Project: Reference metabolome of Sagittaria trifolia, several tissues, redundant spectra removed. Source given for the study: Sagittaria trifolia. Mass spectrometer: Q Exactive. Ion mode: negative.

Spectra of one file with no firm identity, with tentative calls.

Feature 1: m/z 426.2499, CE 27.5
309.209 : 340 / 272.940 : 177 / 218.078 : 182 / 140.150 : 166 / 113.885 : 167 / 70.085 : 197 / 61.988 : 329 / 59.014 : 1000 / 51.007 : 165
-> Composition C22H36NO7-; not identified further.

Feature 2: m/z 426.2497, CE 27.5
407.231 : 199 C22H33NO6-• / 399.018 : 178 / 250.211 : 195 / 207.975 : 161 / 194.928 : 198 / 150.111 : 177 / 92.928 : 672 / 61.988 : 1000 / 61.981 : 156 / 59.014 : 907 C2H3O2-
-> Ion formula probably C22H36NO7-.

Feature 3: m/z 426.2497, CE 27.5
311.223 : 72 C18H31O4- / 275.202 : 48 C18H27O2- / 171.103 : 27 / 118.900 : 60 / 99.926 : 38 / 92.928 : 23 / 59.014 : 1000 C2H3O2-
-> Ion C22H36NO7-, likely [M-H]- of C22H37NO7; structure open.

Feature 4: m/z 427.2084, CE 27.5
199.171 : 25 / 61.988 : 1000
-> Ion formula probably C20H31N2O8-.

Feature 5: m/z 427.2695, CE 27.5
384.202 : 34 / 311.223 : 20 / 293.212 : 104 C18H29O3- / 91.040 : 24 / 85.004 : 152 / 61.988 : 492 / 59.014 : 1000 C2H3O2-
-> Ion formula probably C23H39O7-.

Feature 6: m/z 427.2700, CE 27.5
61.988 : 208 / 59.014 : 1000 C2H3O2-
-> Ion formula probably C23H39O7-.

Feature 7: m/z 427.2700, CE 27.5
293.212 : 38 / 161.987 : 24 / 161.975 : 26 / 61.988 : 23 / 59.014 : 1000 C2H3O2-
-> Ion formula probably C23H39O7-.

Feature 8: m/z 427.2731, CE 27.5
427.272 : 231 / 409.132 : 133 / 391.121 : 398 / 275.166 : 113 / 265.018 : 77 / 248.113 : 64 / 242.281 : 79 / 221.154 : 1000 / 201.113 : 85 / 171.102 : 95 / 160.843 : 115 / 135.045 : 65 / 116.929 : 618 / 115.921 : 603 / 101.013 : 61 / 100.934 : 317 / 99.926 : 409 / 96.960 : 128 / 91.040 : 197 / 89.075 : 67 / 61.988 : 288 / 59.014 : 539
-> Fragments with one fitting formula: 91.040 C3H7O3-, 59.014 C2H3O2-.

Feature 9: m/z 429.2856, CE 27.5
295.228 : 75 C18H31O3- / 59.014 : 1000 C2H3O2-
-> Ion C23H41O7-, likely [M-H]- of C23H42O7; structure open. Class: Fatty Acyls.

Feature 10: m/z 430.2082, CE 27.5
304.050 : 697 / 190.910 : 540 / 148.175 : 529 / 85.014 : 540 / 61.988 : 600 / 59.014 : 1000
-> Ion formula probably C20H32NO9-.

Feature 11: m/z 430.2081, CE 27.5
334.231 : 172 / 311.891 : 162 / 304.050 : 278 / 262.227 : 157 / 187.988 : 242 / 112.137 : 145 / 101.025 : 207 C4H5O3- / 71.014 : 326 C3H3O2- / 59.014 : 1000 C2H3O2-
-> Ion formula probably C20H32NO9-.

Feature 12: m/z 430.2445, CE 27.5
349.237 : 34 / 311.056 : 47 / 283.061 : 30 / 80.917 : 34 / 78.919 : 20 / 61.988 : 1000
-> Formula candidates: C21H36NO8- (48% of fragment height).

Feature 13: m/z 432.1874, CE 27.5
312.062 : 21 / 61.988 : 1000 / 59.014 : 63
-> Formula candidates: C19H30NO10- (78% of fragment height). Fragments with one fitting formula: 59.014 C2H3O2-.

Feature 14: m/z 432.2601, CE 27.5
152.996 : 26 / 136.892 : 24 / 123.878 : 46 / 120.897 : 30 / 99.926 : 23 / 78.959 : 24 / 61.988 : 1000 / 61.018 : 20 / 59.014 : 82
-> Formula candidates: C21H38NO8- (43% of fragment height). Fragments with one fitting formula: 59.014 C2H3O2-.

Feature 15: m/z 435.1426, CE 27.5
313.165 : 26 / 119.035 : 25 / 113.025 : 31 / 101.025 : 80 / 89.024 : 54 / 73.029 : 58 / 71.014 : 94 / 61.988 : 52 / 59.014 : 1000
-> Formula candidates: C18H28O10P- (88% of fragment height); C19H28ClO9- (88% of fragment height). The first would be C18H29O10P as [M-H]-. If C18H28O10P-: main product ions: 101.025 C4H5O3-, 89.024 C3H5O3-, 73.029 C3H5O2-, 71.014 C3H3O2-, 59.014 C2H3O2-.

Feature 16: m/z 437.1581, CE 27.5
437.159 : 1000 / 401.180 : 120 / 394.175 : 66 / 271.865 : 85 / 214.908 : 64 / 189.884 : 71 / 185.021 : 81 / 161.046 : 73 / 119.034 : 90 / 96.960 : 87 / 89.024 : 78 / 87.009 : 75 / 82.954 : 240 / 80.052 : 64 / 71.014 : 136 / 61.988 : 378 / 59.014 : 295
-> Fragments with one fitting formula: 161.046 C6H9O5-, 89.024 C3H5O3-, 87.009 C3H3O3-, 71.014 C3H3O2-, 59.014 C2H3O2-.

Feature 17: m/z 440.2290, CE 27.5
398.142 : 169 / 361.203 : 70 C21H29O5- loss of CH5NO3 / 305.177 : 33 / 288.167 : 45 / 287.165 : 478 C18H23O3- / 269.156 : 33 / 243.175 : 42 C17H23O- / 214.150 : 28 / 167.094 : 23 / 150.907 : 40 / 148.910 : 55 / 143.992 : 265 / 133.066 : 228 C9H9O- / 127.870 : 52 / 116.929 : 139 / 115.920 : 41 / 113.025 : 31 / 107.129 : 27 / 99.926 : 68 / 98.963 : 29 / 85.030 : 43 C4H5O2- / 71.014 : 66 C3H3O2- / 69.964 : 79 / 61.988 : 1000 / 59.014 : 193 C2H3O2-
-> Ion formula probably C22H34NO8-.

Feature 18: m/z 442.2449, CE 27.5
405.925 : 323 / 388.412 : 134 / 325.203 : 195 C18H29O5- / 311.186 : 316 C17H27O5- / 289.180 : 327 / 237.149 : 1000 C14H21O3- / 209.120 : 149 / 148.808 : 137 / 135.903 : 244 / 99.926 : 222 / 92.928 : 236 / 61.988 : 497 / 59.014 : 227 C2H3O2-
-> Ion formula probably C22H36NO8-.

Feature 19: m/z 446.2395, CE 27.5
446.240 : 1000 C21H36NO9- (precursor) / 428.228 : 64 / 386.217 : 14 / 357.061 : 25 / 342.228 : 68 C18H32NO5- / 340.248 : 22 / 327.051 : 48 / 317.197 : 166 C16H29O6- / 317.161 : 17 / 300.026 : 13 / 299.187 : 23 C16H27O5- / 299.056 : 13 / 285.040 : 11 / 284.033 : 11 / 258.179 : 12 / 257.176 : 282 C14H25O4- / 255.196 : 142 C15H27O3- / 239.165 : 18 / 237.186 : 23 C15H25O2- / 146.046 : 87 C5H8NO4- / 128.035 : 542 C5H6NO3- / 102.056 : 287 C4H8NO2- / 87.009 : 11 / 84.045 : 49 C4H6NO- / 61.988 : 56 / 59.014 : 145 C2H3O2-
-> Ion formula probably C21H36NO9-.
